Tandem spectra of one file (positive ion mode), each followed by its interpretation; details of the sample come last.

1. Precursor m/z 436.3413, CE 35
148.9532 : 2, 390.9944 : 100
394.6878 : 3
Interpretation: Best ion formula, uncertain: C26H46NO4+. Much of the strong signal is not assigned to this ion. tR 323 s.

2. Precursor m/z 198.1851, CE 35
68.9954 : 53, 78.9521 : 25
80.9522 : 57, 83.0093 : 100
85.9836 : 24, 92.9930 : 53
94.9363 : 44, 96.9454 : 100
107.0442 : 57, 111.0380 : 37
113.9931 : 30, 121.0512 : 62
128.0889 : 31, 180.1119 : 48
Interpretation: Best ion formula, uncertain: C12H24NO+. Much of the strong signal is not assigned to this ion. tR 326 s.

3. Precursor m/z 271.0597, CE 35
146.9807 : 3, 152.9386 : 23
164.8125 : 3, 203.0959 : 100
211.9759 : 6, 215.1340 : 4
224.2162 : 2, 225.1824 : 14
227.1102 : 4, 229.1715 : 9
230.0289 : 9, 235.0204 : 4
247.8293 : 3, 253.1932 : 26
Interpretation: Best ion formula, uncertain: C15H11O5+. A better scan would help confirm this. Much of the strong signal is not assigned to this ion. tR 326 s.

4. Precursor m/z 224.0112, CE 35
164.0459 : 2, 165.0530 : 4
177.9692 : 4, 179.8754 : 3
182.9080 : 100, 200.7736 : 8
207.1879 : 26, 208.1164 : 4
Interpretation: Likely inorganic or metal-containing ion. A better scan would help confirm this. Confidence 0.78. tR 326 s.

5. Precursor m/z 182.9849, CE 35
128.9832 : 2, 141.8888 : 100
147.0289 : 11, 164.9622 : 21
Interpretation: Likely inorganic or metal-containing ion. Confidence 0.65. The spectrum may be mixed. tR 329 s.

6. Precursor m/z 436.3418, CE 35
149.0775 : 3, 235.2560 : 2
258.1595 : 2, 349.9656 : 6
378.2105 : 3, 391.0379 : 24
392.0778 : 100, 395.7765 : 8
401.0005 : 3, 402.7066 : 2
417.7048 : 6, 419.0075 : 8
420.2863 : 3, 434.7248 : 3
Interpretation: Best ion formula, uncertain: C26H46NO4+. A better scan would help confirm this. Much of the strong signal is not assigned to this ion. tR 335 s.

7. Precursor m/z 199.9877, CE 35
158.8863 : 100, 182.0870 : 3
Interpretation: Likely inorganic or metal-containing ion. A better scan would help confirm this. Confidence 0.78. tR 338 s.

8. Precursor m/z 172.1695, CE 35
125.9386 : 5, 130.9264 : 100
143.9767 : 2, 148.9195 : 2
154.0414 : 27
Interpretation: Best ion formula, uncertain: C10H22NO+. Much of the strong signal is not assigned to this ion. tR 339 s.

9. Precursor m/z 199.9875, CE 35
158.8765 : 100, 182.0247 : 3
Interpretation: Likely inorganic or metal-containing ion. A better scan would help confirm this. Confidence 0.78. tR 343 s.

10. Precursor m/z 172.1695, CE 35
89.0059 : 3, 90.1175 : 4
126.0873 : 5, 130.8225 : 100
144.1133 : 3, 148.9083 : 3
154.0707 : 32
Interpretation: Best ion formula, uncertain: C10H22NO+. Much of the strong signal is not assigned to this ion. tR 343 s.

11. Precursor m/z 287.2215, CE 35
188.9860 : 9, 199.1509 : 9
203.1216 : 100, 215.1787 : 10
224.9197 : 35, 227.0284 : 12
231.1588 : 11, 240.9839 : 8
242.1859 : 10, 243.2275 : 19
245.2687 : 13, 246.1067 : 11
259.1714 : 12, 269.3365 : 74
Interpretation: Best ion formula, uncertain: C16H31O4+. Much of the strong signal is not assigned to this ion. tR 353 s.

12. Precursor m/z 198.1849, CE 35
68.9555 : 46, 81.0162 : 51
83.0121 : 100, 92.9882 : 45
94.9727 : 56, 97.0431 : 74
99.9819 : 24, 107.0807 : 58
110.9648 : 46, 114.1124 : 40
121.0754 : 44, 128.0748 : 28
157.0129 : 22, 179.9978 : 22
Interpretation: Best ion formula, uncertain: C12H24NO+. Much of the strong signal is not assigned to this ion. tR 355 s.

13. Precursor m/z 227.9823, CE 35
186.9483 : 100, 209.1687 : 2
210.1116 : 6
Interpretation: Likely inorganic or metal-containing ion. A better scan would help confirm this. Confidence 0.78. tR 356 s.

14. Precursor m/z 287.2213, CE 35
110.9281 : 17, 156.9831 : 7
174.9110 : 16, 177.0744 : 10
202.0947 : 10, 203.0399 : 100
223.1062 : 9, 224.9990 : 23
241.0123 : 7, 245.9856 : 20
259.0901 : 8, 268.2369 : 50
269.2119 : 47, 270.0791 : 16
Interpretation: Best ion formula, uncertain: C16H31O4+. Much of the strong signal is not assigned to this ion. tR 359 s.

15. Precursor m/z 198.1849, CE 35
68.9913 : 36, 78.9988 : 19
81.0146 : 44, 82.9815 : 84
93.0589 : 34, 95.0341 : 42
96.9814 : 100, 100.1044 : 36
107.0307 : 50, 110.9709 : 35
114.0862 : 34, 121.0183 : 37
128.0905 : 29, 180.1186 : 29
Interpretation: Best ion formula, uncertain: C12H24NO+. Much of the strong signal is not assigned to this ion. tR 359 s.

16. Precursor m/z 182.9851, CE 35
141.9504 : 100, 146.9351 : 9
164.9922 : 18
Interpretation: Likely inorganic or metal-containing ion. Confidence 0.65. The spectrum may be mixed. tR 359 s.

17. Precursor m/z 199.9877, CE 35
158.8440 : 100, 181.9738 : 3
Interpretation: Likely inorganic or metal-containing ion. A better scan would help confirm this. Confidence 0.78. tR 370 s.

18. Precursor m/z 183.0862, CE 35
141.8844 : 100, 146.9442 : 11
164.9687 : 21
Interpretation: Best ion formula, uncertain: C6H15O6+. Much of the strong signal is not assigned to this ion. tR 375 s.

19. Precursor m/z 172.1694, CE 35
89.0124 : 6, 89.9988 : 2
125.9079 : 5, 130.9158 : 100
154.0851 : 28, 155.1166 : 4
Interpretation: Best ion formula, uncertain: C10H22NO+. Much of the strong signal is not assigned to this ion. tR 376 s.

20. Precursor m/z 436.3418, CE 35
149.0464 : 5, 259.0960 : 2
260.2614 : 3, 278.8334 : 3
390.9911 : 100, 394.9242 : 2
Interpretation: Best ion formula, uncertain: C26H46NO4+. Much of the strong signal is not assigned to this ion. tR 384 s.

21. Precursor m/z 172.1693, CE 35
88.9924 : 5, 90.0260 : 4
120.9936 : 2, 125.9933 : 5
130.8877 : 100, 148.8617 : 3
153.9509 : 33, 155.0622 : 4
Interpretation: Best ion formula, uncertain: C10H22NO+. Much of the strong signal is not assigned to this ion. tR 385 s.

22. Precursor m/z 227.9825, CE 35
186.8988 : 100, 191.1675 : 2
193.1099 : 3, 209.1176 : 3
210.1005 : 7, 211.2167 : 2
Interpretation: Likely inorganic or metal-containing ion. A better scan would help confirm this. Confidence 0.78. tR 387 s.

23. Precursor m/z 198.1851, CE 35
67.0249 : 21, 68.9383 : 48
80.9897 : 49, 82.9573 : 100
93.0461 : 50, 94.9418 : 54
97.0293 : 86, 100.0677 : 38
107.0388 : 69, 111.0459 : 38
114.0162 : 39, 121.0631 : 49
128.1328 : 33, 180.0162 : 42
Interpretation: Best ion formula, uncertain: C12H24NO+. Much of the strong signal is not assigned to this ion. tR 388 s.

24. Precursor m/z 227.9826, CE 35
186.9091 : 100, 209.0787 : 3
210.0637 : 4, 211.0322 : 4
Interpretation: Likely inorganic or metal-containing ion. A better scan would help confirm this. Confidence 0.78. tR 390 s.

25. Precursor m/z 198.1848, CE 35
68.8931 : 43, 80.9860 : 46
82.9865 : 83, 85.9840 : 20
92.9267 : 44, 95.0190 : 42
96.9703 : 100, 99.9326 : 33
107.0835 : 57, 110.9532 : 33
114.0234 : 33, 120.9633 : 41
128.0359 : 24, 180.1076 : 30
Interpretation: Best ion formula, uncertain: C12H24NO+. Much of the strong signal is not assigned to this ion. tR 391 s.

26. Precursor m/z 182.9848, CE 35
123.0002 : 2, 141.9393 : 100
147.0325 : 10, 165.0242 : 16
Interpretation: Likely inorganic or metal-containing ion. Confidence 0.80. The spectrum may be mixed. tR 392 s.

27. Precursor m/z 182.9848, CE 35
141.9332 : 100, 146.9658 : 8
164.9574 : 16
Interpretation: Likely inorganic or metal-containing ion. Confidence 0.80. The spectrum may be mixed. tR 397 s.

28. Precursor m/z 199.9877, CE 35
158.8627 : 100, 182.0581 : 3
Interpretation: Likely inorganic or metal-containing ion. Confidence 0.65. tR 407 s.

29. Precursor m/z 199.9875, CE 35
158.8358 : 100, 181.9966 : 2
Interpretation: Likely inorganic or metal-containing ion. A better scan would help confirm this. Confidence 0.78. tR 411 s.

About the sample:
Listed for the study as a whole: Petroselinum crispum, blank sample
MS platform: LTQ-FT (Thermo Fisher Scientific)
Sample: organism: Petroselinum crispum; cultivar: Paramount; treatment: greenhouse grown, 34S labeled; tissue: shoot
Study: LC-MS analysis of parsley
